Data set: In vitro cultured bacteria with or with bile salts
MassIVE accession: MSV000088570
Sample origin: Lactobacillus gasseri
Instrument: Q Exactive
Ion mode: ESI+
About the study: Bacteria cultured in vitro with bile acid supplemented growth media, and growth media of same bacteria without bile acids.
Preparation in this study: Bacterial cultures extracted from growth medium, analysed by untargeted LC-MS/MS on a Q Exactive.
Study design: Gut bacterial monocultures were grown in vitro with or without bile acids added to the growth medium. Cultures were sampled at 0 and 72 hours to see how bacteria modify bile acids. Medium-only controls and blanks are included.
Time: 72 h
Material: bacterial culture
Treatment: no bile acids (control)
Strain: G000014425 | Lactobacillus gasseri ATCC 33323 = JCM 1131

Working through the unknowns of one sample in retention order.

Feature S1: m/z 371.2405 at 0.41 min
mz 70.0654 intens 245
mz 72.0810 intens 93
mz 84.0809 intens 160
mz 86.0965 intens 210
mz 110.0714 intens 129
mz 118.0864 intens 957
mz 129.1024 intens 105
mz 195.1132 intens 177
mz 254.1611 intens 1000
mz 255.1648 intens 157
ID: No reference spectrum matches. Tentative formulas, best first: C16H31N6O4+ 0.24. Fragments with one fitting formula: 129.1024 C6H13N2O+, 118.0864 C5H12NO2+, 110.0714 C5H8N3+, 86.0965 C5H12N+, 84.0809 C5H10N+, 72.0810 C4H10N+, 70.0654 C4H8N+. Often a marker: 86.0965 (leucine or isoleucine immonium), 84.0809 (lysine or pipecolate immonium), 70.0654 (proline immonium); isomers are possible.

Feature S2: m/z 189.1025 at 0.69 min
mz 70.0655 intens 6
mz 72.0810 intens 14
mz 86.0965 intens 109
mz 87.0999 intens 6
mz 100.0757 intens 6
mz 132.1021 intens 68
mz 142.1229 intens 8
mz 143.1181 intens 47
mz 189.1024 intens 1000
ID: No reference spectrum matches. No confident formula. Fragments with one fitting formula: 70.0655 C4H8N+.

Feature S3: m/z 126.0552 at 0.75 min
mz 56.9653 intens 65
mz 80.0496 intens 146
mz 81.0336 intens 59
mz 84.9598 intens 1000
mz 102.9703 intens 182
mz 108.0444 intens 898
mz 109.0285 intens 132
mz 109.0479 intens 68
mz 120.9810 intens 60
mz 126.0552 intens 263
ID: C6H8NO2+; most likely C6H7NO2 as [M+H]+. No structure assigned.

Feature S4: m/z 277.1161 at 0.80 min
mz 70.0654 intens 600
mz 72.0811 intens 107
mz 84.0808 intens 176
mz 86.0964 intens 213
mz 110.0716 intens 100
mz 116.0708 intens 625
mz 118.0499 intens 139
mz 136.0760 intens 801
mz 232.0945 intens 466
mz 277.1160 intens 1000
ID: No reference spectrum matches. Tentative formulas, best first: C12H18N2NaO4+ 0.12. Mass differences fit CH3NO to 232.0945. Fragments with one fitting formula: 136.0760 C8H10NO+, 118.0499 C4H8NO3+, 116.0708 C5H10NO2+, 110.0716 C5H8N3+, 86.0964 C5H12N+, 84.0808 C5H10N+, 72.0811 C4H10N+, 70.0654 C4H8N+. Often a marker: 136.0760 (tyrosine immonium), 86.0964 (leucine or isoleucine immonium), 84.0808 (lysine or pipecolate immonium); isomers are possible.

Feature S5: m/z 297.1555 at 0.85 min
mz 70.0654 intens 283 C4H8N+
mz 84.0809 intens 220 C5H10N+
mz 86.0965 intens 175 C5H12N+
mz 132.0811 intens 631 C9H10N+
mz 192.1023 intens 1000 C11H14NO2+
mz 205.0973 intens 227 C11H13N2O2+ (loss of C2H8N2O2)
mz 219.1128 intens 167 C12H15N2O2+ (loss of CH6N2O2)
mz 234.1239 intens 225 C12H16N3O2+ (loss of CH5NO2)
mz 279.1449 intens 494 C13H19N4O3+ (loss of H2O)
mz 297.1561 intens 884 C13H21N4O4+ (precursor)
ID: Tentative composition C13H21N4O4+. Another ion of the same compound would help confirm this. (p = 0.74)

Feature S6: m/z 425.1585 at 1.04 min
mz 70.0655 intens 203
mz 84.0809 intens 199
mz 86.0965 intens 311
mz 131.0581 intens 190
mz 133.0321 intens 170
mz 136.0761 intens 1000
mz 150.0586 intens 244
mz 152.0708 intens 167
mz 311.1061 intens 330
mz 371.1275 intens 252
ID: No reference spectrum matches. Tentative formulas, best first: C16H29N2O9S+ 0.48. Mass differences fit 3 H2O to 371.1275. Fragments with one fitting formula: 152.0708 C8H10NO2+, 136.0761 C8H10NO+, 86.0965 C5H12N+, 84.0809 C5H10N+, 70.0655 C4H8N+. Often a marker: 136.0761 (tyrosine immonium), 86.0965 (leucine or isoleucine immonium), 84.0809 (lysine or pipecolate immonium); isomers are possible.

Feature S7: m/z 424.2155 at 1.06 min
mz 70.0654 intens 341 C4H8N+
mz 86.0965 intens 525 C5H12N+
mz 133.0322 intens 228
mz 136.0760 intens 1000 C8H10NO+
mz 152.0707 intens 229 C8H10NO2+
mz 212.1033 intens 328 C9H14N3O3+
mz 311.1061 intens 350
mz 335.2054 intens 241 C15H28N4NaO3+ (loss of C2H3NO3)
mz 371.1276 intens 299
mz 424.2168 intens 435 C17H31N5NaO6+ (precursor)
ID: Tentative composition C17H31N5NaO6+. Another ion of the same compound would help confirm this. (p = 0.61)

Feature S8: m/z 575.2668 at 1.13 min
mz 70.0290 intens 289 C3H4NO+
mz 70.0654 intens 322 C4H8N+
mz 84.0444 intens 307 C4H6NO+
mz 86.0965 intens 351 C5H12N+
mz 129.0660 intens 397 C5H9N2O2+
mz 133.0610 intens 1000 C4H9N2O3+
mz 147.0766 intens 245 C5H11N2O3+
mz 244.0927 intens 719 C9H14N3O5+
mz 244.1291 intens 613 C10H18N3O4+
mz 373.1353 intens 291 C14H21N4O8+
ID: C23H39N6O11+; most likely C23H38N6O11 as [M+H]+. No structure assigned. A better scan would help confirm this. (p = 0.90)

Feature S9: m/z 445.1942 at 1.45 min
mz 70.0654 intens 529 C4H8N+
mz 84.0445 intens 331 C4H6NO+
mz 86.0965 intens 214 C5H12N+
mz 102.0551 intens 542 C4H8NO2+
mz 130.0502 intens 686 C5H8NO3+
mz 147.0766 intens 1000 C5H11N2O3+
mz 244.1290 intens 426 C10H18N3O4+
mz 245.1131 intens 104 C10H17N2O5+
mz 245.1326 intens 101
mz 263.1061 intens 132 C16H13N3O+•
ID: Tentative composition C18H29N4O9+. (p = 0.59)

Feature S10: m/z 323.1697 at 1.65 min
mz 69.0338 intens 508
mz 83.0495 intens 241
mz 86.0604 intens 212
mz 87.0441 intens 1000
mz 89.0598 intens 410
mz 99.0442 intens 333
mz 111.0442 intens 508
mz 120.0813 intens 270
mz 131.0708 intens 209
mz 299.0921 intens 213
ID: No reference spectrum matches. No confident formula. Fragments with one fitting formula: 131.0708 C6H11O3+, 120.0813 C8H10N+, 111.0442 C6H7O2+, 99.0442 C5H7O2+, 89.0598 C4H9O2+, 87.0441 C4H7O2+, 86.0604 C4H8NO+, 83.0495 C5H7O+, 69.0338 C4H5O+. Often a marker: 120.0813 (phenylalanine immonium), 89.0598 (polyethylene glycol unit); isomers are possible.

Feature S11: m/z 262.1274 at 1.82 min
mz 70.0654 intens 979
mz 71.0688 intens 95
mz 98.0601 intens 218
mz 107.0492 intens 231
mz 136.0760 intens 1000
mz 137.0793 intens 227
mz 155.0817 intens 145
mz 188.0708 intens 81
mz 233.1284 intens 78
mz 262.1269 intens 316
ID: [M+H]+ of C14H16N2O3; probably cyclo(tyrosyl-prolyl), O=C1NC(Cc2ccc(O)cc2)C(=O)N2CCCC12 or a near isomer. What was isolated is the M+1 isotope of that ion. (p = 0.81)

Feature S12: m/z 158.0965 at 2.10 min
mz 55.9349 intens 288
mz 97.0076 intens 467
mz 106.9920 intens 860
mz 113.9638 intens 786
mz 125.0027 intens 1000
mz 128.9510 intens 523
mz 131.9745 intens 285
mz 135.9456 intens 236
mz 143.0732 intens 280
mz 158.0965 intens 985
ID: Composition C11H12N+; not identified further. May be an in-source fragment. Some main peaks are unassigned, so the spectrum may be mixed.

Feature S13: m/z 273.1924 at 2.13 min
mz 70.0654 intens 301 C4H8N+
mz 72.0810 intens 122 C4H10N+
mz 84.0808 intens 144 C5H10N+
mz 86.0965 intens 171 C5H12N+
mz 115.0868 intens 160 C5H11N2O+
mz 158.0922 intens 357 C6H12N3O2+
mz 175.1191 intens 223 C6H15N4O2+ (loss of C6H10O)
mz 214.1439 intens 176 C11H20NO3+ (loss of CH5N3)
mz 256.1654 intens 179 C12H22N3O3+ (loss of NH3)
mz 273.1919 intens 1000 C12H25N4O3+ (precursor)
ID: Tentatively Arg-C6:0, CCCCCC(=O)NC(CCCNC(=N)N)C(=O)O or a related isomer (C12H24N4O3, [M+H]+). The candidate was generated in silico. (p = 0.63).
Chance of each structure for C12H24N4O3 [M+H]+: Arg-C6:0, CCCCCC(=O)NC(CCCNC(=N)N)C(=O)O (in silico), p=0.63; none of these, p=0.37

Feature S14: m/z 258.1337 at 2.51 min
mz 70.0654 intens 87
mz 84.0444 intens 105
mz 86.0965 intens 117
mz 98.0601 intens 76
mz 126.0553 intens 143
mz 130.0502 intens 197
mz 194.1180 intens 1000 C11H16NO2+ (loss of CH2O2 + H2O)
mz 195.1212 intens 100
mz 240.1231 intens 367 C12H18NO4+ (loss of H2O)
mz 258.1336 intens 148 C12H20NO5+ (precursor)
ID: Tentative composition C12H20NO5+. The call may need more than this one scan. (p = 0.70)

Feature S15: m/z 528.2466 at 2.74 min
mz 70.0654 intens 728 C4H8N+
mz 72.0810 intens 216 C4H10N+
mz 86.0965 intens 384 C5H12N+
mz 101.0710 intens 213 C4H9N2O+
mz 130.0654 intens 737 C9H8N+
mz 170.0600 intens 226
mz 217.1340 intens 258 C13H17N2O+
mz 245.1286 intens 209 C14H17N2O2+
mz 284.1028 intens 1000
mz 301.1294 intens 253
ID: Tentative composition C23H38N5O7S+. A better scan would help confirm this. (p = 0.72)

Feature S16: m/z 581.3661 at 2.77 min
mz 70.0654 intens 1000 C4H8N+
mz 72.0811 intens 243 C4H10N+
mz 84.0808 intens 229 C5H10N+
mz 86.0965 intens 232 C5H12N+
mz 110.0714 intens 109 C5H8N3+
mz 129.1025 intens 248 C6H13N2O+
mz 169.1337 intens 310 C9H17N2O+
mz 183.1495 intens 79 C10H19N2O+
mz 197.1287 intens 175 C10H17N2O2+
mz 215.1391 intens 213 C10H19N2O3+
ID: C28H49N6O7+; most likely C28H48N6O7 as [M+H]+. No structure assigned. (p = 0.83)

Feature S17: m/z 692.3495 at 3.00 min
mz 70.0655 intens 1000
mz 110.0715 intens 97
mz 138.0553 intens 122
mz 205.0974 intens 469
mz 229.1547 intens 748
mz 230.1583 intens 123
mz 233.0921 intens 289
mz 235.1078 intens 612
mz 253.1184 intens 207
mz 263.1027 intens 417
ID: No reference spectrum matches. No confident formula. Fragments with one fitting formula: 138.0553 C7H8NO2+, 110.0715 C5H8N3+, 70.0655 C4H8N+. Often a marker: 70.0655 (proline immonium); isomers are possible.

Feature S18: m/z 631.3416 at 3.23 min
mz 70.0654 intens 1000 C4H8N+
mz 72.0811 intens 133 C4H10N+
mz 84.0445 intens 133 C4H6NO+
mz 86.0965 intens 170 C5H12N+
mz 89.0597 intens 186
mz 91.8894 intens 124
mz 102.0551 intens 188 C4H8NO2+
mz 127.0869 intens 218 C6H11N2O+
mz 155.0814 intens 149 C7H11N2O2+
mz 229.1549 intens 172 C11H21N2O3+
ID: Tentative composition C29H48N6NaO8+. Another ion of the same compound would help confirm this. (p = 0.81)

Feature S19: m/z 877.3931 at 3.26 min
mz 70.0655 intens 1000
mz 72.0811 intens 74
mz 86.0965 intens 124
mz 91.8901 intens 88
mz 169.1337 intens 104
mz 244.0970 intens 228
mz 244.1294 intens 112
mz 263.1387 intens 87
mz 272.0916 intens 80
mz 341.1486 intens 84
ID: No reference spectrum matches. No confident formula. Fragments with one fitting formula: 169.1337 C9H17N2O+, 86.0965 C5H12N+, 72.0811 C4H10N+, 70.0655 C4H8N+. Often a marker: 70.0655 (proline immonium); isomers are possible.

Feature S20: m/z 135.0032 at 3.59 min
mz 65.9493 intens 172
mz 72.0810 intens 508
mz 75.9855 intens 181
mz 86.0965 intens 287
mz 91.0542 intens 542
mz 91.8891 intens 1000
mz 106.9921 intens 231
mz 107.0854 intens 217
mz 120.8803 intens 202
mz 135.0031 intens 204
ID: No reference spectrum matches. No confident formula.

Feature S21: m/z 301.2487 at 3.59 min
mz 84.0809 intens 771 C5H10N+
mz 91.8891 intens 257
mz 95.0857 intens 72 C7H11+
mz 129.1025 intens 1000 C6H13N2O+
mz 130.0866 intens 375 C6H12NO2+
mz 147.1133 intens 266 C6H15N2O2+
mz 238.2170 intens 74 C15H28NO+ (loss of CH5NO2)
mz 239.2214 intens 73
mz 283.2385 intens 108 C16H31N2O2+ (loss of H2O)
mz 301.2486 intens 488 C16H33N2O3+ (precursor)
ID: Tentatively Lys-C10:0, CCCCCCCCCC(=O)NC(CCCCN)C(=O)O (C16H32N2O3, [M+H]+). Class: Carboxylic acids and derivatives. (p = 0.63).
Chance of each structure for C16H32N2O3 [M+H]+: Lys-C10:0, CCCCCCCCCC(=O)NC(CCCCN)C(=O)O, p=0.63; none of these, p=0.37

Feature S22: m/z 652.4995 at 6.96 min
mz 69.0702 intens 35
mz 81.0700 intens 23
mz 83.0856 intens 27
mz 89.0597 intens 161
mz 95.0855 intens 26
mz 97.1012 intens 20
mz 133.0862 intens 90
mz 309.2787 intens 1000 C20H37O2+
mz 310.2821 intens 213
ID: Tentatively CCCCCCCCC=CCCCCCCCC(=O)OCCOCCOCCOCCOCCOCCOCCOCCO or a related isomer (C34H66O10, [M+NH4]+). Class: Fatty Acyls. (p = 0.59).
Chance of each structure for C34H66O10 [M+NH4]+: CCCCCCCCC=CCCCCCCCC(=O)OCCOCCOCCOCCOCCOCCOCCOCCO, p=0.59; none of these, p=0.41

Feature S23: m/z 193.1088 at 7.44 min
mz 89.0597 intens 524
mz 110.0713 intens 590 C5H8N3+ (loss of C4H5NO)
mz 111.0919 intens 412 C6H11N2+ (loss of C3H2N2O)
mz 112.0869 intens 538 C5H10N3+ (loss of C4H3NO)
mz 113.0823 intens 351 C4H9N4+ (loss of C5H4O)
mz 135.1170 intens 1000
mz 138.1028 intens 355 C7H12N3+ (loss of C2HNO)
mz 151.0980 intens 526 C7H11N4+ (loss of C2H2O)
mz 153.1135 intens 385
mz 179.0930 intens 483 C8H11N4O+ (loss of CH2)
ID: Composition C9H13N4O+; not identified further. Another ion of the same compound would help confirm this. (p = 0.94)
